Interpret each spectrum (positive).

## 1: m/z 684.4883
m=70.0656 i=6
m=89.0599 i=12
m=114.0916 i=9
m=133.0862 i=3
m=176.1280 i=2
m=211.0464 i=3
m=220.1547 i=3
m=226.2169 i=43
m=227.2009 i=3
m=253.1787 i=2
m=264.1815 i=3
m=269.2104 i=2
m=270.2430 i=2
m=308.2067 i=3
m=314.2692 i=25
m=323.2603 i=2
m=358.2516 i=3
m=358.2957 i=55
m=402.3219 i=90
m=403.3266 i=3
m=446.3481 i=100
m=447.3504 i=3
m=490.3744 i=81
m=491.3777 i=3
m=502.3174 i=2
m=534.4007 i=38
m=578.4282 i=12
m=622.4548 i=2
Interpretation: Low-mass fragments fit 114.0916 C6H12NO+, 89.0599 C4H9O2+, 70.0656 C4H8N+. Formula candidates: C34H70NO12+, score 0.22. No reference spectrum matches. Retention 4.8 min.

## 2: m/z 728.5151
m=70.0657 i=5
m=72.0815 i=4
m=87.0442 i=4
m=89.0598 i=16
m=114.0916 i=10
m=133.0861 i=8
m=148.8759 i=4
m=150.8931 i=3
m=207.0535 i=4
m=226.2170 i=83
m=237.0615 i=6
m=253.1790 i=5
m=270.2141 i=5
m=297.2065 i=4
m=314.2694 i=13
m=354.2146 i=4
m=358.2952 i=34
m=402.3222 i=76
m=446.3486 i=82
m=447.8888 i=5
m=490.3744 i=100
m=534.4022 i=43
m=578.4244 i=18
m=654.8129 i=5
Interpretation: Low-mass fragments fit 133.0861 C6H13O3+, 114.0916 C6H12NO+, 89.0598 C4H9O2+. Possible markers: 89.0598 (polyethylene glycol unit). Formula: undetermined. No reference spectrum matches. Retention 4.9 min.

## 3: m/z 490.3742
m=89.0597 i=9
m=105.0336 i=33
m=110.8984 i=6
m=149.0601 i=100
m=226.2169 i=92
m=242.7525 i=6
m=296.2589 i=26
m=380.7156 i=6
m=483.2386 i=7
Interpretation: Low-mass fragments fit 89.0597 C4H9O2+. Formula candidates: C26H52NO7+, score 0.83. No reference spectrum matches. Retention 4.9 min.

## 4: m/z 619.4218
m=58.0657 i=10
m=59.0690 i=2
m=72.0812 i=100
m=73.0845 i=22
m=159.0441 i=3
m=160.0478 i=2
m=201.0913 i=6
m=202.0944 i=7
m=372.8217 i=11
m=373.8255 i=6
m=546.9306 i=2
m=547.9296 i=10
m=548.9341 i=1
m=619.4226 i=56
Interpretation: Low-mass fragments fit 72.0812 C4H10N+, 58.0657 C3H8N+. Formula: undetermined. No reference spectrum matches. Retention 4.9 min.

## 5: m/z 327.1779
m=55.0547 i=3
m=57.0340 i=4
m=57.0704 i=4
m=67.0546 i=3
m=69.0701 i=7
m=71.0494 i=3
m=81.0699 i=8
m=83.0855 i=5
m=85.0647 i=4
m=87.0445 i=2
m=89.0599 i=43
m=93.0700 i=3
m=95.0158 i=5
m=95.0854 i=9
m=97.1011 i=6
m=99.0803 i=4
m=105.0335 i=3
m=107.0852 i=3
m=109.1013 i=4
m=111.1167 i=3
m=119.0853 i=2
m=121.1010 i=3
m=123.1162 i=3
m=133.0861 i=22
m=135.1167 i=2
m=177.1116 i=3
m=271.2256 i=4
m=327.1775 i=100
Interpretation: Likely formula C15H28O6 ([M+Na]+, ion C15H28NaO6+). (p = 0.75). Retention 4.9 min.

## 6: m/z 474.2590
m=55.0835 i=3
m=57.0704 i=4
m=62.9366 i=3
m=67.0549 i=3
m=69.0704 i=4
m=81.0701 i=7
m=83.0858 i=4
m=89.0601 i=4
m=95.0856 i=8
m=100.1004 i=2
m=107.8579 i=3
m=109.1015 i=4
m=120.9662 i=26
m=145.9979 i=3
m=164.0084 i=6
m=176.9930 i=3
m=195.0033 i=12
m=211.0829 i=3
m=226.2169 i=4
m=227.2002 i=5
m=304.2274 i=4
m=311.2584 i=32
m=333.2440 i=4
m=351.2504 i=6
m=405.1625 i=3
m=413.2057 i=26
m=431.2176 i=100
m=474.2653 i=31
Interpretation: A weak lead: LPE 16:1, C21H42NO7P, [M+Na]+. (p = 0.50). Retention 4.9 min.

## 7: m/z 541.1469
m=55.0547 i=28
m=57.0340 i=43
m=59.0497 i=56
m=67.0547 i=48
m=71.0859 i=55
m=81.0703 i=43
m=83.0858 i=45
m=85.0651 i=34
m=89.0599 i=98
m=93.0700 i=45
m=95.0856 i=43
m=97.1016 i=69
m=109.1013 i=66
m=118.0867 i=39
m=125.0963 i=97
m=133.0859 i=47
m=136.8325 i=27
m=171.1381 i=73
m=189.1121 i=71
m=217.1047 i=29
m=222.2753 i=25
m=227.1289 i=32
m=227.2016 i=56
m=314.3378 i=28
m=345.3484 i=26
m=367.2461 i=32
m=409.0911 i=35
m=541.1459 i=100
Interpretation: Likely formula C26H30O10 ([M+K]+, ion C26H30KO10+). Another ion of the same compound would help confirm this. (p = 0.73). Retention 5.0 min.

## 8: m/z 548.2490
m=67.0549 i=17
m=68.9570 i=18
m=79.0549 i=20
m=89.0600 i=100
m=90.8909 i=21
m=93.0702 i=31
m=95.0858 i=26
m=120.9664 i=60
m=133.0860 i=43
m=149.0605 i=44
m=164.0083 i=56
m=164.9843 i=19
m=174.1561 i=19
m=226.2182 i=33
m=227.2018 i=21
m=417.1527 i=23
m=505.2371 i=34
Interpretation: Tentative composition C28H38NO10+. (p = 0.54). Retention 5.0 min.

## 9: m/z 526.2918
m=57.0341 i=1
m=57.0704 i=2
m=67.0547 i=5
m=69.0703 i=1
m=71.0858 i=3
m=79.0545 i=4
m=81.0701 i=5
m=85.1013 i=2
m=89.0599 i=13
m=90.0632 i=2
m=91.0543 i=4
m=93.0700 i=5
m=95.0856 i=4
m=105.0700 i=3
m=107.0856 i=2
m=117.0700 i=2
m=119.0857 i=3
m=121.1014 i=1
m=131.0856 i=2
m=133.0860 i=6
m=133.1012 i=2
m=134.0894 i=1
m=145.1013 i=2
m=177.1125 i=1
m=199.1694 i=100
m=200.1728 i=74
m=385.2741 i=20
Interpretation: Neutral losses: C2H8NO4P to 385.2741. The ion is C27H45NO7P+. Class: Glycerophospholipids. This scan alone may not settle the call. (p = 0.93). Retention 5.0 min.

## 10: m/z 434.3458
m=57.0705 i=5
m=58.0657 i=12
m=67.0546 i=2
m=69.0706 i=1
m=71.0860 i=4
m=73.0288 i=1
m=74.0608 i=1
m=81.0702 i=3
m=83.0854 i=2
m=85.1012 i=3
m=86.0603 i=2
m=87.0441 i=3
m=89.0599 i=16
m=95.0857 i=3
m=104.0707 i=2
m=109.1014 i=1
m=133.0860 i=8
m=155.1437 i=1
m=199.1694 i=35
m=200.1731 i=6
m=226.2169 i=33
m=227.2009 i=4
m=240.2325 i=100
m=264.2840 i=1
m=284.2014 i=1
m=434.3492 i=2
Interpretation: Low-mass fragments fit 133.0860 C6H13O3+, 89.0599 C4H9O2+, 58.0657 C3H8N+. Possible markers: 89.0599 (polyethylene glycol unit). Formula: undetermined. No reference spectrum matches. Retention 5.0 min.

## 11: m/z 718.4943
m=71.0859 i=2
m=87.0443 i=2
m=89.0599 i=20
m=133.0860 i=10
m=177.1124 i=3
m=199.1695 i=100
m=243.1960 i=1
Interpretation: [M+NH4]+ of C34H68O14; best candidate, uncertain: CCCCCCCCCC(=O)OCCOCCOCCOCCOCCOCCOCCOCCOCCOCCOCCOCCO. Class: Fatty Acyls. (p = 0.62). Retention 5.1 min.
Structure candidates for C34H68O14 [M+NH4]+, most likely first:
  CCCCCCCCCC(=O)OCCOCCOCCOCCOCCOCCOCCOCCOCCOCCOCCOCCO: 0.62
  not listed: 0.38

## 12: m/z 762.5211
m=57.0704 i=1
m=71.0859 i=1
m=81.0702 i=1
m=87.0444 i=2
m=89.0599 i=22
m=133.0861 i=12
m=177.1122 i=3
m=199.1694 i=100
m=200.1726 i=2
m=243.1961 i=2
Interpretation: Likely CCCCCCCCCC(=O)OCCOCCOCCOCCOCCOCCOCCOCCOCCOCCOCCOCCOCCO (C36H72O15, [M+NH4]+). Class: Fatty Acyls. (p = 0.72). Retention 5.1 min.
Structure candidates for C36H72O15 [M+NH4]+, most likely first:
  CCCCCCCCCC(=O)OCCOCCOCCOCCOCCOCCOCCOCCOCCOCCOCCOCCOCCO: 0.72
  not listed: 0.28

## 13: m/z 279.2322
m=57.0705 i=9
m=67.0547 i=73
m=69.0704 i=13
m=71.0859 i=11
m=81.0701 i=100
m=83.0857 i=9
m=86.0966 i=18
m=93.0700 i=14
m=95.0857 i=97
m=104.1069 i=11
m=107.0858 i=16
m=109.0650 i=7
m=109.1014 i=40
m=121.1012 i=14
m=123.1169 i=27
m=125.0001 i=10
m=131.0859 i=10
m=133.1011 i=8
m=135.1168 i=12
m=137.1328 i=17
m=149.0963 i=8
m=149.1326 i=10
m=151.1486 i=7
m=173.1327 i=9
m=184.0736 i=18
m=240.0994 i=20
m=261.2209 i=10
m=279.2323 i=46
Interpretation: Low-mass fragments fit 137.1328 C10H17+, 123.1169 C9H15+, 109.1014 C8H13+, 107.0858 C8H11+, 95.0857 C7H11+, 86.0966 C5H12N+, 81.0701 C6H9+, 67.0547 C5H7+. Formula: undetermined. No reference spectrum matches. Retention 5.1 min.

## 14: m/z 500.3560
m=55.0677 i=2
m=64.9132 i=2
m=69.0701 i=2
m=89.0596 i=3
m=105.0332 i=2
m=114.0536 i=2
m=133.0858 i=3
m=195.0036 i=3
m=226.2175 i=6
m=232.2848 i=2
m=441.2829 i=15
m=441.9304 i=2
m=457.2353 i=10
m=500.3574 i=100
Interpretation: Neutral losses: C3H9N to 441.2829. Low-mass fragments fit 133.0858 C6H13O3+, 105.0332 C7H5O+, 89.0596 C4H9O2+, 69.0701 C5H9+. Possible markers: 133.0858 (polyethylene glycol unit), 105.0332 (benzoyl), 89.0596 (polyethylene glycol unit). Formula: undetermined. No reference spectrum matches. Retention 5.2 min.

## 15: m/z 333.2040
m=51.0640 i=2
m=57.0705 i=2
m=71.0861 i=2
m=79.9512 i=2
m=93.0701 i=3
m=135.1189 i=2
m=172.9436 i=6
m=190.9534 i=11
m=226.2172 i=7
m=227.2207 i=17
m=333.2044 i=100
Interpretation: The ion is C18H30NaO4+. Another ion of the same compound would help confirm this. Retention 5.2 min.

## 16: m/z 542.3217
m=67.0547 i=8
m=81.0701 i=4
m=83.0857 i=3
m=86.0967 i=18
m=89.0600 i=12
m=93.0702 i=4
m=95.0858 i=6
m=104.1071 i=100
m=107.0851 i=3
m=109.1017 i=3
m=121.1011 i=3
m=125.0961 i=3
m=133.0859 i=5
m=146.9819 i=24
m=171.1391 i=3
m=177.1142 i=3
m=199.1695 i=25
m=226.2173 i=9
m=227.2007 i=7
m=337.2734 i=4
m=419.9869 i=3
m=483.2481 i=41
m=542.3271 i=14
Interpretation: Neutral losses: C3H9N to 483.2481. Likely formula C26H50NO7P ([M+Na]+, ion C26H50NNaO7P+). Class: Glycerophospholipids. (p = 0.95). Retention 5.2 min.

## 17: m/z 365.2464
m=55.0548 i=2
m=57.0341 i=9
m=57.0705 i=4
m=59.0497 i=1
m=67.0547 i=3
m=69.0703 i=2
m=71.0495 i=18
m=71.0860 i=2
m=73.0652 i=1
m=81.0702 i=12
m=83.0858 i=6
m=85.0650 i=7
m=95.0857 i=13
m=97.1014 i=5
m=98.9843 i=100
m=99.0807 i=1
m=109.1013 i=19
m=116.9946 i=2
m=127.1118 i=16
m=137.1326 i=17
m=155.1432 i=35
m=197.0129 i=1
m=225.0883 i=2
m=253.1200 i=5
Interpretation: Low-mass fragments fit 155.1432 C10H19O+, 137.1326 C10H17+, 127.1118 C8H15O+, 109.1013 C8H13+, 95.0857 C7H11+, 81.0702 C6H9+, 71.0495 C4H7O+, 57.0341 C3H5O+. Formula: undetermined. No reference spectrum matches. Retention 5.2 min.

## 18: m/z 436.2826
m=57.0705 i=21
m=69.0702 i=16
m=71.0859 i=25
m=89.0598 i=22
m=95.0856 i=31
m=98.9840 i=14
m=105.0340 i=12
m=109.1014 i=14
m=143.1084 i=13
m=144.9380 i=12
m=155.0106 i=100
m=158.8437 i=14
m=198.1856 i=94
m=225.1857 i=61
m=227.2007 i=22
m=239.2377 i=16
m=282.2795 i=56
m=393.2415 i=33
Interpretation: Likely the lipid CAR 16:1 (C23H43NO4, [M+K]+). Another ion of the same compound would help confirm this. (p = 0.82). Retention 5.2 min.

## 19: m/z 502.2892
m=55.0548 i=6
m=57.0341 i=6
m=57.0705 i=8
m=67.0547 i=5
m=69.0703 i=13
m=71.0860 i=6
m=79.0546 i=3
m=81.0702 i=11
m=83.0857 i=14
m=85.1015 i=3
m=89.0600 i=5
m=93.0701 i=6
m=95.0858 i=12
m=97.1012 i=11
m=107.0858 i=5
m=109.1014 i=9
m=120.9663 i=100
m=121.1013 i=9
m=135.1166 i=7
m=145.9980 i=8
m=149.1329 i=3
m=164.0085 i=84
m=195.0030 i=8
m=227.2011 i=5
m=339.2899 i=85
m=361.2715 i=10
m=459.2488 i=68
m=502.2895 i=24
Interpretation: Neutral losses: C2H8NO4P to 361.2715. The ion is C23H46NNaO7P+. Class: Glycerophospholipids. (p = 1.00). Retention 5.3 min.

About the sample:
Organism or sample type: Homo sapiens
Instrument: Q Exactive
Sample: time: day 18; extract: methanol-water (4:1); method: C18 reverse phase, positive ESI, Q Exactive; treatment: bacteriophage therapy with antibiotics; clinical group: Staphylococcus aureus device infection; material: saliva swab
Title: Bacteriophage
Keywords: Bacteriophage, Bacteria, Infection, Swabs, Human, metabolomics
